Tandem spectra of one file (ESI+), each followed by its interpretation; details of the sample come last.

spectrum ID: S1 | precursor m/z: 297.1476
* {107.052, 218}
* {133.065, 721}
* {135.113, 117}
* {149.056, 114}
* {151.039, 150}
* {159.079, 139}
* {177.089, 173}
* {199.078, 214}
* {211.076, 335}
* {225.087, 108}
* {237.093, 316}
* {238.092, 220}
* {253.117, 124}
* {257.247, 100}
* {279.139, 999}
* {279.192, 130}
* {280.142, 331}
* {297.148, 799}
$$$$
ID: The ion is C19H21O3+. A better scan would help confirm this. Confidence 0.97. Observed at 199 s.
Peak assignments: 133.065 C9H9O+ | 151.039 C8H7O3+ | 159.079 C11H11O+ | 211.076 C14H11O2+ | 279.139 C19H19O2+ | 297.148 C19H21O3+ precursor

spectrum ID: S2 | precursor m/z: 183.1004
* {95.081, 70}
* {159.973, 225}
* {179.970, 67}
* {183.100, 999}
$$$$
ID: Tentative composition C10H15O3+. A better scan would help confirm this. Observed at 206 s.

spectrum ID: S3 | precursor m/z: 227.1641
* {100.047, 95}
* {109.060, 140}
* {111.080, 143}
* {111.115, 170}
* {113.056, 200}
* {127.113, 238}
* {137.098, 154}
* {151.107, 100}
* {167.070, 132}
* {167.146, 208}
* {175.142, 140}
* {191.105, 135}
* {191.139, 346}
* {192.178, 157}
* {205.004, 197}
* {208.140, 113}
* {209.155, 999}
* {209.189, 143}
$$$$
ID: Ion C13H23O3+, likely [M+H]+ of C13H22O3; structure open. Much of the strong signal is not assigned to this ion. Observed at 212 s.

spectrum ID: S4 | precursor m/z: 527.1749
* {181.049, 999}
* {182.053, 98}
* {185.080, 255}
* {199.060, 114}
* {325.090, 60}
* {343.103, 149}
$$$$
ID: [M+H]+ of C24H30O13; a weak lead is COc1cc(C(=O)OCC2OC(Oc3cc(OC)c(OC)c(OC)c3)C(O)C(O)C2O)cc(OC)c1O or something close to it. Confidence 0.53. Observed at 196 s.
Peak assignments: 181.049 C9H9O4+ | 185.080 C9H13O4+ | 199.060 C9H11O5+ | 325.090 C15H17O8+ | 343.103 C15H19O9+
Ranked candidates for C24H30O13 [M+H]+: 0.12 COc1cc(C(=O)OCC2OC(Oc3cc(OC)c(OC)c(OC)c3)C(O)C(O)C2O)cc(OC)c1O | 0.04 COc1cc(OC)c(OC2OC(COC(=O)c3cc(OC)c(O)c(OC)c3)C(O)C(O)C2O)c(OC)c1 (in silico) | 0.84 something else

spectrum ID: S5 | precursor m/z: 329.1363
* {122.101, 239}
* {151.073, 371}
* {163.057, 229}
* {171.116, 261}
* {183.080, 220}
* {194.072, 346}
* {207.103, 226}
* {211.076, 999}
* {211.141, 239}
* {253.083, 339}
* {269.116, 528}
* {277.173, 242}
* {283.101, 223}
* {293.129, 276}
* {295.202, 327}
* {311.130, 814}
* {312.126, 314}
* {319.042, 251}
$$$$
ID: Tentative composition C19H21O5+. Much of the strong signal is not assigned to this ion. Observed at 192 s.

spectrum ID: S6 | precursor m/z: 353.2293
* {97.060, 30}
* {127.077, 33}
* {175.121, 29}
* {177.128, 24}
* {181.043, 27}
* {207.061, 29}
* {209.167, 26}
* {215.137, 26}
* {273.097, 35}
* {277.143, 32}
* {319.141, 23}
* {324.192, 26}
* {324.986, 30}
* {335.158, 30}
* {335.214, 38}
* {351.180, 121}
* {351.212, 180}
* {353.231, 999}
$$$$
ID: Tentative composition C20H33O5+. A better scan would help confirm this. Observed at 195 s.

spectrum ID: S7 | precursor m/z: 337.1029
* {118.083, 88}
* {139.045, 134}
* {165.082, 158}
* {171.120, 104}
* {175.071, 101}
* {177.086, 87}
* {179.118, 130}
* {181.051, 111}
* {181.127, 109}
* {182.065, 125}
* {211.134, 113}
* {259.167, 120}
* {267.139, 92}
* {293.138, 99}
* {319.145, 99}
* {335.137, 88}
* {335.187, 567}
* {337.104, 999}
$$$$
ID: Tentative composition C18H18NaO5+. This ion alone may not settle the call. Observed at 207 s.

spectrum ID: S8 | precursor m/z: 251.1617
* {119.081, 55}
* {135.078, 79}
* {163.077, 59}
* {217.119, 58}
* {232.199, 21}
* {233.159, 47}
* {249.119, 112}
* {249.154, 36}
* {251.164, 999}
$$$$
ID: Tentative composition C15H23O3+. A better scan would help confirm this. Observed at 202 s.

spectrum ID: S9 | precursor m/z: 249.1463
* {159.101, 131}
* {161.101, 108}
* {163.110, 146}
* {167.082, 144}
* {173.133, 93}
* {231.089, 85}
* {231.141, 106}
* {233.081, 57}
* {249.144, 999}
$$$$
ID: Tentative composition C13H22NaO3+. A better scan would help confirm this. Confidence 0.83. Observed at 210 s.
Peak assignments: 159.101 C8H15O3+ | 163.110 C9H16NaO+ | 173.133 C13H17+ | 249.144 C13H22NaO3+ precursor
Ranked candidates for C13H22O3 [M+Na]+: 0.38 Methyl dihydrojasmonate, CCCCCC1C(=O)CCC1CC(=O)OC | 0.62 something else

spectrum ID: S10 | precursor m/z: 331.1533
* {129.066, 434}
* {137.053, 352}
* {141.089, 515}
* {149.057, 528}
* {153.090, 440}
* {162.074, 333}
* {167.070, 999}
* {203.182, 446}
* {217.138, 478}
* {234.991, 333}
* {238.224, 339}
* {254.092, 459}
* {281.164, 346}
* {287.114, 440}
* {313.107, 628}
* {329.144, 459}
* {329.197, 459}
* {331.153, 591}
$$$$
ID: Tentative composition C19H23O5+. Much of the strong signal is not assigned to this ion. Observed at 210 s.

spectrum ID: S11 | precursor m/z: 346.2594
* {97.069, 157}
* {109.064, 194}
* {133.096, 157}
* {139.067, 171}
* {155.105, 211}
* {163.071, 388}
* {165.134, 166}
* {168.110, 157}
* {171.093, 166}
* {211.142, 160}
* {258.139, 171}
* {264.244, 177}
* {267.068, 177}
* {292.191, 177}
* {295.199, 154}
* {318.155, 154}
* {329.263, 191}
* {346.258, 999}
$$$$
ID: Tentative composition C18H36NO5+. A better scan would help confirm this. Much of the strong signal is not assigned to this ion. Observed at 214 s.

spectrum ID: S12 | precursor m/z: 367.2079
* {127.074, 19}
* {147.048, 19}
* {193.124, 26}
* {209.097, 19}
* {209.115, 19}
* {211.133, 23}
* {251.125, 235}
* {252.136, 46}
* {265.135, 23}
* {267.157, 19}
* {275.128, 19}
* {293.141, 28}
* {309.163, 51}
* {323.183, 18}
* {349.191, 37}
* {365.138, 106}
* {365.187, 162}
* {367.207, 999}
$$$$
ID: Tentative composition C18H32NaO6+. A better scan would help confirm this. Observed at 200 s.

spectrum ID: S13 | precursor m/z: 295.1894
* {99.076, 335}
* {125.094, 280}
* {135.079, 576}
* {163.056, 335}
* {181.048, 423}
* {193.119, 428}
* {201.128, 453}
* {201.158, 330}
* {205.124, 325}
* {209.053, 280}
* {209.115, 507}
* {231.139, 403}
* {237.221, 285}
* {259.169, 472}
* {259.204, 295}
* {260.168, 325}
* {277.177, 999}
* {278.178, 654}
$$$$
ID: Tentative composition C17H27O4+. Much of the strong signal is not assigned to this ion. Observed at 193 s.

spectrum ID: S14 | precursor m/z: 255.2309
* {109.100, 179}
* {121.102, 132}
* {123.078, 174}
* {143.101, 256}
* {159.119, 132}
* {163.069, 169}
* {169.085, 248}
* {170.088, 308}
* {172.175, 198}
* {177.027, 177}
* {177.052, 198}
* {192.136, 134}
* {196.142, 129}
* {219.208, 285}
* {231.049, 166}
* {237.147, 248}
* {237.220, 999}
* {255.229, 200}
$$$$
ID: Ion C16H31O2+, likely [M+H]+ of C16H30O2; structure open. Much of the strong signal is not assigned to this ion. Observed at 210 s.

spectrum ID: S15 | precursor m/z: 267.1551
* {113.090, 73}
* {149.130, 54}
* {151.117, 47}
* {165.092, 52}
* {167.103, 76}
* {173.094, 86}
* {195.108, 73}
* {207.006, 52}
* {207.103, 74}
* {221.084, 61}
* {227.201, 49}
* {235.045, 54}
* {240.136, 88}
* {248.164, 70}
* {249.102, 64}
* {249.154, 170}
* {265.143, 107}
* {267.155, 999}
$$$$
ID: Tentative composition C13H24NaO4+. A better scan would help confirm this. Observed at 206 s.

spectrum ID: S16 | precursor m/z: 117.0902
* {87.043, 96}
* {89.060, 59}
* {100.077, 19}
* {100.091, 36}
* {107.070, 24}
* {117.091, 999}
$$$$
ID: Ion C6H13O2+, likely [M+H]+ of C6H12O2; structure open. Confidence 0.87. Observed at 207 s.
Peak assignments: 87.043 C4H7O2+ | 89.060 C4H9O2+ | 117.091 C6H13O2+ precursor
Ranked candidates for C6H12O2 [M+H]+: 0.24 3-ethylcyclobutane-1,2-diol, CCC1CC(O)C1O | 0.09 ethyl butanoate, CCCC(=O)OCC | 0.06 Ethyl isobutyrate, CCOC(=O)C(C)C | 0.61 something else

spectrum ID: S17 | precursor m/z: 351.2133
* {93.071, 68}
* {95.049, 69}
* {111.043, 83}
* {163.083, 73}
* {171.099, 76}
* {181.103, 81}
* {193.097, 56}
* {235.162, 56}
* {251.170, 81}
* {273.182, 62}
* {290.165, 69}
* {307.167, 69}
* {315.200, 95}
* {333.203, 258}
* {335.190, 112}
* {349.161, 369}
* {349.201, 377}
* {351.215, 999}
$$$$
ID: The ion is C20H31O5+. A better scan would help confirm this. Observed at 215 s.

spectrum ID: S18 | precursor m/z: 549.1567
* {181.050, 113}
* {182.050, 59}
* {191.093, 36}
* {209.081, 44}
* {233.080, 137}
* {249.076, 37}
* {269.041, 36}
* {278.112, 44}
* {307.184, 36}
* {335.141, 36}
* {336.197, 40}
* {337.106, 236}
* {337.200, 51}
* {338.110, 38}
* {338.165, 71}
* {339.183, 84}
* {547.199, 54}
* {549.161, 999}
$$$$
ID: Tentative composition C24H30NaO13+. A better scan would help confirm this. Confidence 0.79. Observed at 195 s.
Peak assignments: 181.050 C9H9O4+ | 209.081 C11H13O4+ | 233.080 C13H13O4+ | 249.076 C13H13O5+ | 269.041 C13H10NaO5+ | 337.106 C18H18NaO5+ | 549.161 C24H30NaO13+ precursor

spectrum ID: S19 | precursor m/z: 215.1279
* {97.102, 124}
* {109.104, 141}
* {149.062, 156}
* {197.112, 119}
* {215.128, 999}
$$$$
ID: Tentative composition C11H19O4+. A better scan would help confirm this. Observed at 193 s.

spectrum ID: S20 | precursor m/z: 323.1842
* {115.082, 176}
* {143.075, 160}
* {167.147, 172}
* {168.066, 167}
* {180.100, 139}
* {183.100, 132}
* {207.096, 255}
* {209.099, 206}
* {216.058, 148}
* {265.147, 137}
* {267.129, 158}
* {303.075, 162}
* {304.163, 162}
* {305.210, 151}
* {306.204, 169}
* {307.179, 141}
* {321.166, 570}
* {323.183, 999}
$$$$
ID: Tentative composition C16H28NaO5+. This ion alone may not settle the call. Observed at 208 s.

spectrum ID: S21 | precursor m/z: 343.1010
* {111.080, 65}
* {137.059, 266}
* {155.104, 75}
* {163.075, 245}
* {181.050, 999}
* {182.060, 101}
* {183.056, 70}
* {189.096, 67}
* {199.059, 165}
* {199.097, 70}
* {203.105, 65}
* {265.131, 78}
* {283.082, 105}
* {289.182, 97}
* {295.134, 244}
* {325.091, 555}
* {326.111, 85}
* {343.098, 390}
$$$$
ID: Tentative composition C15H19O9+. Confidence 0.58. Observed at 195 s.
Peak assignments: 111.080 C7H11O+ | 137.059 C8H9O2+ | 163.075 C10H11O2+ | 181.050 C9H9O4+ | 199.059 C9H11O5+ | 199.097 C10H15O4+ | 203.105 C13H15O2+ | 283.082 C13H15O7+ | 325.091 C15H17O8+

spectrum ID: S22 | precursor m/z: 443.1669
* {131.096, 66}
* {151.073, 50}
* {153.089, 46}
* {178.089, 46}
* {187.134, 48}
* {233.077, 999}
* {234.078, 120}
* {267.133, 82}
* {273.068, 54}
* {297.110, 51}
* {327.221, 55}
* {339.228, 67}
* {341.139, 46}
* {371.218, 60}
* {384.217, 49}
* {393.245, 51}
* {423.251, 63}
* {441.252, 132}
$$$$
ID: Tentative composition C22H28NaO8+. Confidence 0.83. Observed at 199 s.
Peak assignments: 151.073 C7H12NaO2+ | 153.089 C7H14NaO2+ | 187.134 C10H19O3+ | 233.077 C11H14NaO4+ | 297.110 C16H18NaO4+ | 341.139 C20H21O5+

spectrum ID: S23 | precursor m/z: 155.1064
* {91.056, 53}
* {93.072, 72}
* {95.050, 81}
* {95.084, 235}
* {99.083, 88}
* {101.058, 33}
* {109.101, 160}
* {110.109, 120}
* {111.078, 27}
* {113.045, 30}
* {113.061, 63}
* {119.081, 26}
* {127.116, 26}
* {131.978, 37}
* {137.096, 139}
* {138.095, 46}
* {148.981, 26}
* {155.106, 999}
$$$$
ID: Ion C9H15O2+, likely [M+H]+ of C9H14O2; structure open. A better scan would help confirm this. Confidence 0.86. Observed at 214 s.
Peak assignments: 95.050 C6H7O+ | 95.084 C7H11+ | 109.101 C8H13+ | 113.061 C6H9O2+ | 137.096 C9H13O+ | 155.106 C9H15O2+ precursor
Ranked candidates for C9H14O2 [M+H]+: 0.13 5-pent-1-enyloxolan-2-one, CCCC=CC1CCC(=O)O1 | 0.04 5-(3-methylbut-1-enyl)oxolan-2-one, CC(C)C=CC1CCC(=O)O1 | 0.83 something else

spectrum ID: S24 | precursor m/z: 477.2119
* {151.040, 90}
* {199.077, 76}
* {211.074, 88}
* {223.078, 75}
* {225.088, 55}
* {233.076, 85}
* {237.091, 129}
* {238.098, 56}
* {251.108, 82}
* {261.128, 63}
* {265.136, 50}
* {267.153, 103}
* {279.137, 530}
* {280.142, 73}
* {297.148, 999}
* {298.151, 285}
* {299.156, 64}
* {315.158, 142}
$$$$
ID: [M+H]+ of C25H32O9; a weak lead is OCC1OC(OC2CCc3ccc(O)c(c3)-c3cc(ccc3O)CCC(O)C2)C(O)C(O)C1O or something close to it. Confidence 0.50. Observed at 198 s.
Peak assignments: 151.040 C8H7O3+ | 211.074 C14H11O2+ | 237.091 C16H13O2+ | 251.108 C17H15O2+ | 261.128 C19H17O+ | 279.137 C19H19O2+ | 297.148 C19H21O3+ | 315.158 C19H23O4+

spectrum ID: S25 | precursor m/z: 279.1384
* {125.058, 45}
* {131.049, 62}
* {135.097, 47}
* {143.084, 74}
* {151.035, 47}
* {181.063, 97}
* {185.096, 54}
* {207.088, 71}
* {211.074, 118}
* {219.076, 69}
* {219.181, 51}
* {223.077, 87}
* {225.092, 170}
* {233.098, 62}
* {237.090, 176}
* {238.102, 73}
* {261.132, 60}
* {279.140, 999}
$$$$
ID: Tentative composition C19H19O2+. Observed at 198 s.

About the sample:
MS platform: maXis
Run type: blank
Study: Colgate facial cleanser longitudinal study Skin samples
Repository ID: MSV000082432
